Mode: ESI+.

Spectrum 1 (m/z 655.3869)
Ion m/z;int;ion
231.1199;4;C9H20NaO5+
275.1460;8;
319.1724;10;
320.1816;2;
363.1989;8;C15H32NaO8+
364.2087;2;
407.2245;7;C17H36NaO9+
451.2515;5;C19H40NaO10+
495.2874;2;
655.3895;100;precursor
-> Tentative composition C29H60NaO14+. Another ion of the same compound would help confirm this. Retention 3.7 min.

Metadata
Species: Homo sapiens
Acquired on: Q Exactive
Study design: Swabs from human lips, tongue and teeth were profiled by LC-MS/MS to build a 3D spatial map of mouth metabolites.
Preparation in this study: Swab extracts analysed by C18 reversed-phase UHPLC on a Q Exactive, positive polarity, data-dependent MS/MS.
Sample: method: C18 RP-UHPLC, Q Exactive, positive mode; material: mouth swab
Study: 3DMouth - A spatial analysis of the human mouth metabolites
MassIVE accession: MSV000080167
